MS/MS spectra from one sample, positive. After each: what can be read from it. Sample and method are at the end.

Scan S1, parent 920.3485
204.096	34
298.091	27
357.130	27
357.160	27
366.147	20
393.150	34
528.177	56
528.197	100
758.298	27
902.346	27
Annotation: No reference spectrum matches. Formula: undetermined. Losses from the precursor: C6H10O5 to 758.298. Observed at 490 s.

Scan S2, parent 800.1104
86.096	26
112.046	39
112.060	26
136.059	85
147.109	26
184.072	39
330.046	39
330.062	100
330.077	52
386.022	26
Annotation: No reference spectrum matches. Formula: undetermined. Fragments with one fitting formula: 86.096 C5H12N+. Observed at 491 s.

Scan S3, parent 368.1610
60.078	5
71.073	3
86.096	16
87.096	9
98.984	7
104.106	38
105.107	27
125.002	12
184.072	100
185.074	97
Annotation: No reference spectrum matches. Formula: undetermined. Fragments with one fitting formula: 104.106 C5H14NO+, 86.096 C5H12N+. Observed at 491 s.

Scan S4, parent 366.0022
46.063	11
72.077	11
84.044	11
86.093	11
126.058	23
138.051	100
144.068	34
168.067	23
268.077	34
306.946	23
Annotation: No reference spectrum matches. Formula: undetermined. Fragments with one fitting formula: 84.044 C4H6NO+. Observed at 492 s.

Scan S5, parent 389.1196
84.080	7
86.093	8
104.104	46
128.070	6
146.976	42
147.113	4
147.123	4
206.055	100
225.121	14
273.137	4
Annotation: Tentatively Phosphocholine, C[N+](C)(C)CCOP(=O)([O-])O (C5H14NO4P, [2M+Na]+). This ion alone may not settle the call. Confidence 0.52. Observed at 494 s.
Annotated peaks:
84.080: C5H10N+
128.070: C6H10NO2+
206.055: C5H14NNaO4P+

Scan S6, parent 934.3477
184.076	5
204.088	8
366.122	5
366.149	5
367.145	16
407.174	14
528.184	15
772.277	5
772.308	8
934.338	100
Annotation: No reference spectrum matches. Formula: undetermined. Observed at 494 s.

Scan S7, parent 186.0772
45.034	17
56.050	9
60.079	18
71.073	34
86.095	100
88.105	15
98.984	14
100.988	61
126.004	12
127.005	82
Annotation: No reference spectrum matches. Formula: undetermined. Losses from the precursor: C3H9N to 127.005. Fragments with one fitting formula: 56.050 C3H6N+, 45.034 C2H5O+. Observed at 495 s.

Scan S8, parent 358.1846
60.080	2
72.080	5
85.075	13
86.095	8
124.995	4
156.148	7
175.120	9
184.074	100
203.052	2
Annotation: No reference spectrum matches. Formula: undetermined. Fragments with one fitting formula: 156.148 C8H18N3+, 85.075 C4H9N2+, 72.080 C4H10N+. Observed at 496 s.

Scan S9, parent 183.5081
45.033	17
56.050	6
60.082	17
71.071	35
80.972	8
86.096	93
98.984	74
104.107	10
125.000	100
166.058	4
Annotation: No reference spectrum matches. Formula: undetermined. The spectrum may be mixed. Observed at 496 s.

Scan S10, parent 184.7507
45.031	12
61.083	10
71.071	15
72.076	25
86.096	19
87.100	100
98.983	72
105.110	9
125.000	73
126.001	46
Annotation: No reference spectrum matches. Formula: undetermined. The spectrum may be mixed. Observed at 497 s.

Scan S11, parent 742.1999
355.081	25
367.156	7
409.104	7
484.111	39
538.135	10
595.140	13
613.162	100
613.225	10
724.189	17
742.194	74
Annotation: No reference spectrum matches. Candidate ion formulas, none certain: C28H40NO22+ 0.79. The first would be C28H39NO22 as [M+H]+. If C28H40NO22+: fragment formulas: 724.189 C28H38NO21+, 613.162 C23H33O19+, 595.140 C19H31O21+, 355.081 C19H15O7+. Losses from the precursor: H2O to 724.189, C5H7NO3 to 613.162. Observed at 497 s.

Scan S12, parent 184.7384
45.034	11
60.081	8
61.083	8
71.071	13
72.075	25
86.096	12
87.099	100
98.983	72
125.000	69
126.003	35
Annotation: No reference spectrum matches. Formula: undetermined. Observed at 499 s.

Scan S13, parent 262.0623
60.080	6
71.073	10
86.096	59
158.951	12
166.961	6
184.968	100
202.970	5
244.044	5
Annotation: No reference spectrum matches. Formula: undetermined. Fragments with one fitting formula: 60.080 C3H10N+. Observed at 505 s.

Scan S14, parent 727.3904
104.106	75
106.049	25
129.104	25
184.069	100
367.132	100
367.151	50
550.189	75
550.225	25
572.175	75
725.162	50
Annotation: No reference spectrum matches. Formula: undetermined. Fragments with one fitting formula: 106.049 C3H8NO3+, 104.106 C5H14NO+. Observed at 505 s.

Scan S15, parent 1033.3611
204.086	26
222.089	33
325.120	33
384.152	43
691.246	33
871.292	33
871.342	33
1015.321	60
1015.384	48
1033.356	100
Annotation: Tentative composition C38H66NO31+. The selected precursor is its M+1 isotope peak. Confidence 0.72. Observed at 511 s.

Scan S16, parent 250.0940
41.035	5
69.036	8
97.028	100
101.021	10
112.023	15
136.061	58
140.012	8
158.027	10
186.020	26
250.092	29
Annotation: Tentative composition C9H16NO7+. Possibly formed in the source. Confidence 0.78. Observed at 513 s.
Annotated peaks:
97.028: C5H5O2+
112.023: CH6NO5+
136.061: C4H10NO4+
250.092: C9H16NO7+ precursor

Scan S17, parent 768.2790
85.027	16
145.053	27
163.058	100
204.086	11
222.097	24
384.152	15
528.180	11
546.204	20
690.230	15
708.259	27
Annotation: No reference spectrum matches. Formula: undetermined. Losses from the precursor: C2H4O2 to 708.259, C6H6 to 690.230. Observed at 515 s.

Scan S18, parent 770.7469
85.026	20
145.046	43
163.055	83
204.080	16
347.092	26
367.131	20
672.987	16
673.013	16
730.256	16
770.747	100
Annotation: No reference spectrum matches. Formula: undetermined. Observed at 517 s.

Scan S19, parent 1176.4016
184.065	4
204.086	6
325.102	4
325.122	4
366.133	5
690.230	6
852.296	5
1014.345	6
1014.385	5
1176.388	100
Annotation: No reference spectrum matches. Formula: undetermined. Losses from the precursor: C6H10O5 to 1014.345, C12H20O10 to 852.296. Observed at 517 s.

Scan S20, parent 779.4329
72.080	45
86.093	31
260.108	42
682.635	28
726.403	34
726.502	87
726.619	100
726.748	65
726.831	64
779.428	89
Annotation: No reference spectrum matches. Formula: undetermined. Fragments with one fitting formula: 72.080 C4H10N+. The spectrum may be mixed. Observed at 519 s.

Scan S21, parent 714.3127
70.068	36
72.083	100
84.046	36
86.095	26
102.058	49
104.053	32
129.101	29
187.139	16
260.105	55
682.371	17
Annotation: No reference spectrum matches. Formula: undetermined. Fragments with one fitting formula: 84.046 C4H6NO+. Observed at 521 s.

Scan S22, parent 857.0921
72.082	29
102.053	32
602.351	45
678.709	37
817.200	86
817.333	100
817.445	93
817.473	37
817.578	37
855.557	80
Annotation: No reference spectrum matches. Formula: undetermined. Fragments with one fitting formula: 72.082 C4H10N+. Observed at 521 s.

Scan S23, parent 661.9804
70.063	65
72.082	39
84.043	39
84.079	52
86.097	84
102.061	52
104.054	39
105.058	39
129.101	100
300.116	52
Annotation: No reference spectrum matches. Formula: undetermined. Fragments with one fitting formula: 86.097 C5H12N+, 72.082 C4H10N+. The spectrum may be mixed. Observed at 522 s.

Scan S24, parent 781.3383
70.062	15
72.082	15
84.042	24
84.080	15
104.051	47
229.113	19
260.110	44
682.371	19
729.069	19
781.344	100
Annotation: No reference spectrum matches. Formula: undetermined. Fragments with one fitting formula: 84.080 C5H10N+, 72.082 C4H10N+. The spectrum may be mixed. Observed at 522 s.

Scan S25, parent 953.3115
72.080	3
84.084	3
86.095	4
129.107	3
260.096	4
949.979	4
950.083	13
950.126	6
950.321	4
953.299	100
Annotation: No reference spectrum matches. Formula: undetermined. Fragments with one fitting formula: 72.080 C4H10N+. Observed at 522 s.

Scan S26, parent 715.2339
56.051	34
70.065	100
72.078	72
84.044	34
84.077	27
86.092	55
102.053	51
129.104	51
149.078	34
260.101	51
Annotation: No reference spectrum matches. Formula: undetermined. Fragments with one fitting formula: 84.044 C4H6NO+, 70.065 C4H8N+, 56.051 C3H6N+. The spectrum may be mixed. Observed at 523 s.

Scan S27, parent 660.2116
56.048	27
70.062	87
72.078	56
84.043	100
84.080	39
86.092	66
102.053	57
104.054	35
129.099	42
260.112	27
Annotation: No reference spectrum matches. Formula: undetermined. Fragments with one fitting formula: 84.080 C5H10N+. The spectrum may be mixed. Observed at 524 s.

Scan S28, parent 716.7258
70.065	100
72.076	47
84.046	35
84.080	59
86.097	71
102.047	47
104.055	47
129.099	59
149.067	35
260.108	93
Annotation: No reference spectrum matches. Candidate ion formulas, none certain: C48H94NO2+ 0.39. Fragments with one fitting formula: 86.097 C5H12N+, 84.080 C5H10N+, 84.046 C4H6NO+, 70.065 C4H8N+. The spectrum may be mixed. Observed at 524 s.

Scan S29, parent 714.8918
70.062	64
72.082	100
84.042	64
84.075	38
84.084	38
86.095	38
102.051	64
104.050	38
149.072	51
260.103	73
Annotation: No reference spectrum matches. Formula: undetermined. Fragments with one fitting formula: 104.050 C7H6N+, 72.082 C4H10N+. The spectrum may be mixed. Observed at 525 s.

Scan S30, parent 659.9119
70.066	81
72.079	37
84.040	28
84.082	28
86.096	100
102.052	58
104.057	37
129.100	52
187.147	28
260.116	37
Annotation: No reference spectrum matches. Formula: undetermined. Fragments with one fitting formula: 86.096 C5H12N+, 84.082 C5H10N+, 72.079 C4H10N+, 70.066 C4H8N+. The spectrum may be mixed. Observed at 527 s.

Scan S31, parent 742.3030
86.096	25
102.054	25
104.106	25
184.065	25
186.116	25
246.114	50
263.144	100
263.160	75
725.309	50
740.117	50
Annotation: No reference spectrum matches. Formula: undetermined. Fragments with one fitting formula: 104.106 C5H14NO+, 102.054 C4H8NO2+, 86.096 C5H12N+. Observed at 530 s.

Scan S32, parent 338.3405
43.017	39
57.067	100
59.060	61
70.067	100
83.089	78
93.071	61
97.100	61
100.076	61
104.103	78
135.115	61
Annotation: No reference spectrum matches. Formula: undetermined. Fragments with one fitting formula: 97.100 C7H13+, 93.071 C7H9+, 59.060 C2H7N2+, 43.017 C2H3O+. Observed at 531 s.

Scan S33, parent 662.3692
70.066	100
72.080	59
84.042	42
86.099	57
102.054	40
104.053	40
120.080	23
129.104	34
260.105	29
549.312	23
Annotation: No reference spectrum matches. Formula: undetermined. Fragments with one fitting formula: 102.054 C4H8NO2+, 72.080 C4H10N+, 70.066 C4H8N+. The spectrum may be mixed. Observed at 532 s.

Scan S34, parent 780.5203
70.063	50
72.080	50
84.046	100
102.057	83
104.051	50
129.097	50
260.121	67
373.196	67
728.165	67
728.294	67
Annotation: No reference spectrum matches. Formula: undetermined. Fragments with one fitting formula: 84.046 C4H6NO+, 72.080 C4H10N+. The spectrum may be mixed. Observed at 532 s.

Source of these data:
Species: Homo sapiens
Acquired on: ABI Sciex 6600 TripleTOF
Study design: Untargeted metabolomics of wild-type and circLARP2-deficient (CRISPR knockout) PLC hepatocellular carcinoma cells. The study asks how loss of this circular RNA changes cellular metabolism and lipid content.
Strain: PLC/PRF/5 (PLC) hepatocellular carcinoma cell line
Genotype: circLARP2 knockout
Material: Cultured cells
Sample: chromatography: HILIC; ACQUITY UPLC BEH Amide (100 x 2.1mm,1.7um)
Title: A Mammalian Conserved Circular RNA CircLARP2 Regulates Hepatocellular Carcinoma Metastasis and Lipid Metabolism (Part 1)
